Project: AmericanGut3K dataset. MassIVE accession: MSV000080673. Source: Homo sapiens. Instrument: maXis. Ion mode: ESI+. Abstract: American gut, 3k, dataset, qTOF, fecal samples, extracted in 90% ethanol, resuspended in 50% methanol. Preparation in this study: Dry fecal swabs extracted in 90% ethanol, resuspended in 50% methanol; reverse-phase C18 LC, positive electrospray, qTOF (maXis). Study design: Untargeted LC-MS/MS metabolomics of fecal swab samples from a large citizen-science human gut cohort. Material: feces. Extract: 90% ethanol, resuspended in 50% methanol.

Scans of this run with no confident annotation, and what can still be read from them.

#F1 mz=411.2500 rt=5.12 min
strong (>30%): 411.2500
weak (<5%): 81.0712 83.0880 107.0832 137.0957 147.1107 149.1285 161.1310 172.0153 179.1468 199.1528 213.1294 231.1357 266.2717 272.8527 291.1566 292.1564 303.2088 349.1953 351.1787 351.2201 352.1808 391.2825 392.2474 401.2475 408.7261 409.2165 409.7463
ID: Tentative composition C24H36NaO4+. This scan alone may not settle the call.

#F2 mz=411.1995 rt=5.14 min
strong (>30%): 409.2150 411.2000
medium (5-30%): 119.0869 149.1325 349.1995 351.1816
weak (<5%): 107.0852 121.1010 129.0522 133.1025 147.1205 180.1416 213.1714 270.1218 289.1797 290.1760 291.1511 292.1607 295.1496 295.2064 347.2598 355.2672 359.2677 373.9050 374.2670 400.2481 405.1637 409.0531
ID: Composition C19H32NaO8+; not identified further. This scan alone may not settle the call.

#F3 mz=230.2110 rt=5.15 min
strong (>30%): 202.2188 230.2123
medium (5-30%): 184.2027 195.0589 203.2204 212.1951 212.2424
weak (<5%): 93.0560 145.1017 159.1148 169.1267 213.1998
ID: Composition C13H28NO2+; not identified further. This scan alone may not settle the call.

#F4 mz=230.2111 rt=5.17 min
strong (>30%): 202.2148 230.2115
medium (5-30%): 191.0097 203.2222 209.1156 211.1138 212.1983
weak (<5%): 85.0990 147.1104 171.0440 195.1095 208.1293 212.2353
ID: Composition C13H28NO2+; not identified further. This scan alone may not settle the call.

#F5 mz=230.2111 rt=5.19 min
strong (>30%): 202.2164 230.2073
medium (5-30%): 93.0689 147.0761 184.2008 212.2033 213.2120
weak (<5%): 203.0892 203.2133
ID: Precursor loses CO to 202.2164.

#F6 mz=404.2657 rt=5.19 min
strong (>30%): 149.1317 [C11H17+] 267.1971 [C19H25N+•] 327.2194 329.1915
medium (5-30%): 79.0429 93.0731 95.0835 107.0827 112.0851 121.1032 124.0702 145.1040 147.1108 149.1021 150.1371 189.1662 190.1709 [C14H22+•] 204.0939 207.1713 269.1776 [C18H23NO+•] 328.2386 337.1794 371.2558 390.2770
weak (<5%): 133.1000 209.1510 343.9150 373.2725
ID: Tentative composition C20H38NO7+. This scan alone may not settle the call. (p = 0.78)

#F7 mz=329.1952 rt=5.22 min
strong (>30%): 149.1320 [C11H17+]
medium (5-30%): 93.0699 [C7H9+] 107.0855 [C8H11+] 121.1010 [C9H13+] 150.1363
weak (<5%): 79.0560 81.0726 83.0837 122.1055 130.0529 147.1148 148.0602 207.1811 269.1695 327.1912 329.1974 [C17H29O6+ precursor]
ID: Likely formula C17H28O6 ([M+H]+, ion C17H29O6+). This scan alone may not settle the call. (p = 0.88)

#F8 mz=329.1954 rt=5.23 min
strong (>30%): 149.1323 [C11H17+]
medium (5-30%): 79.0550 [C6H7+] 93.0694 [C7H9+] 107.0848 [C8H11+] 150.1373
weak (<5%): 83.0864 91.0530 94.0702 119.0837 121.1015 [C9H13+] 133.1109 209.1511 209.1683 255.0273 269.1745 327.2108 329.1945 [C17H29O6+ precursor]
ID: Likely formula C17H28O6 ([M+H]+, ion C17H29O6+). Class: Carboxylic acids and derivatives. (p = 0.88)

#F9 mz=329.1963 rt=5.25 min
strong (>30%): 149.1320 [C11H17+]
medium (5-30%): 79.0547 [C6H7+] 93.0711 107.0866 149.1064 150.1408 329.1929 [C17H29O6+ precursor]
weak (<5%): 80.0592 109.0988 117.0704 [C9H9+] 119.0824 121.1010 [C9H13+] 155.1158 177.0554 209.0829 221.1915 224.1510 229.1639 249.1149 265.1895 267.1758 271.1434 278.1583 283.2881 288.0809 288.9604 311.1969 327.2159
ID: Composition C17H29O6+; not identified further. This scan alone may not settle the call. (p = 0.94)

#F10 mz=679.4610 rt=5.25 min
strong (>30%): 89.0598 [C4H9O2+] 171.1372 [C10H19O2+] 679.4597 [C33H68NaO12+ precursor]
medium (5-30%): 80.0545 87.0442 [C4H7O2+] 102.0676 127.1136 133.0856 155.0989 164.1062 172.1393 177.1118 221.1414 232.1313 237.1474 [C14H21O3+] 265.1609 309.1935 335.1607 353.2119 [C23H29O3+] 676.4963 677.4043
weak (<5%): 111.0754 113.0641 118.0936 146.0955 193.1151 218.0977 285.8497
ID: Tentative composition C33H68NaO12+. Another ion of the same compound would help confirm this. (p = 0.68)

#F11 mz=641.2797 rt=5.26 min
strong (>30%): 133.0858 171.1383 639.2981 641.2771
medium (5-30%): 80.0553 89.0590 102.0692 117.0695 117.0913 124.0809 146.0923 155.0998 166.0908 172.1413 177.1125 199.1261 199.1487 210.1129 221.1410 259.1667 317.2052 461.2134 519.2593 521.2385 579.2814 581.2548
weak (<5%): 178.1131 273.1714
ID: Precursor loses C2H4O2 to 581.2548. Small ions: 171.1383 C10H19O2+, 117.0913 C6H13O2+, 117.0695 C9H9+, 89.0590 C4H9O2+. Commonly read as 89.0590 (polyethylene glycol unit), though other structures fit.

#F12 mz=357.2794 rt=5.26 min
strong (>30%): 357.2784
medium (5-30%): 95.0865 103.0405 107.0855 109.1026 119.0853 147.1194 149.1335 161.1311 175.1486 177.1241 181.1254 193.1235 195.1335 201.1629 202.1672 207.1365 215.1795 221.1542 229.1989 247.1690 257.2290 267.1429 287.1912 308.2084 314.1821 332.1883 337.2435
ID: Composition C24H37O2+; not identified further.

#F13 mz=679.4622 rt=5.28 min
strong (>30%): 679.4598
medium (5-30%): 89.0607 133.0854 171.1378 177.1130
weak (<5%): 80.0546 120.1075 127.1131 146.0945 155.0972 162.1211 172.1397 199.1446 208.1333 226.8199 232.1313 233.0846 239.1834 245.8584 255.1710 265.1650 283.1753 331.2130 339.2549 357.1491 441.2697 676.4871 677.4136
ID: Tentative composition C33H68NaO12+. Another ion of the same compound would help confirm this.

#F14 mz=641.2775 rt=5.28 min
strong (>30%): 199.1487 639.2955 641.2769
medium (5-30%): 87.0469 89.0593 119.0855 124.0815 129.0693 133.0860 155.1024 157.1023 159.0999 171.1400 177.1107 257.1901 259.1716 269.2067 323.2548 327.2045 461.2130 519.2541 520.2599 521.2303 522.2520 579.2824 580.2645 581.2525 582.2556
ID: Precursor loses C2H4O2 to 581.2525. Small ions: 129.0693 C10H9+, 119.0855 C9H11+, 89.0593 C4H9O2+. Commonly read as 89.0593 (polyethylene glycol unit), though other structures fit.

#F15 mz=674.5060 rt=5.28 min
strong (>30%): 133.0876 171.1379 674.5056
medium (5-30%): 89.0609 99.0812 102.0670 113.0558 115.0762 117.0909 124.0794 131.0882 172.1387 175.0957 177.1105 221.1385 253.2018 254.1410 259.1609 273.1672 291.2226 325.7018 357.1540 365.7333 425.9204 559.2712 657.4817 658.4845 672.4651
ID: Tentative composition C33H72NO12+.

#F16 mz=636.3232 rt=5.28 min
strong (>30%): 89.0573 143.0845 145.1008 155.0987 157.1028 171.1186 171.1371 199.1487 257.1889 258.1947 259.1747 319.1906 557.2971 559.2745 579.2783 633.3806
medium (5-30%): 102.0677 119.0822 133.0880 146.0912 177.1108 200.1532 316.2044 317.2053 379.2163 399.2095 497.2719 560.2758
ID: Small ions: 146.0912 C5H12N3O2+, 145.1008 C11H13+, 143.0845 C11H11+.

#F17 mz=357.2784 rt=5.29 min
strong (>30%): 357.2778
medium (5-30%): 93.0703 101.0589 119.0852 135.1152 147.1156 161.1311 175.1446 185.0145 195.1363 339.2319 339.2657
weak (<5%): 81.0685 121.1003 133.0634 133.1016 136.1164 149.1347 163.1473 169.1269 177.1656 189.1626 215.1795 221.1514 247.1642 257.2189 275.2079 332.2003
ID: Composition C24H37O2+; not identified further.

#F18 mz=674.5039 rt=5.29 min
strong (>30%): 117.0898 [C6H13O2+] 133.0854 175.1281 657.4656 674.5032 [C33H72NO12+ precursor]
medium (5-30%): 87.0430 [C4H7O2+] 89.0592 [C4H9O2+] 102.0635 118.0922 124.0793 155.0970 171.1367 [C10H19O2+] 177.1117 190.1205 199.0996 [C13H13NO+•] 210.1128 [C11H16NO3+] 233.1879 [C16H25O+] 293.2132 [C21H27N+•] 305.8453 315.1927 [C20H27O3+] 318.7053 330.2061 [C20H28NO3+] 357.1447 358.1541 407.2962 435.2361 597.3745 671.3768
ID: Composition C33H72NO12+; not identified further. Class: Organooxygen compounds. This scan alone may not settle the call. (p = 0.96)

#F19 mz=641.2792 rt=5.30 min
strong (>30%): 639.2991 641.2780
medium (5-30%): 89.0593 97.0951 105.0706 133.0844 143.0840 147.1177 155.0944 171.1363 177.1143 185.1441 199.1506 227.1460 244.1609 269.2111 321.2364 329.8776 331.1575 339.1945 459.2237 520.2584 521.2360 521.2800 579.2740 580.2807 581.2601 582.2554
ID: Small ions: 105.0706 C8H9+, 89.0593 C4H9O2+. Commonly read as 89.0593 (polyethylene glycol unit), though other structures fit.
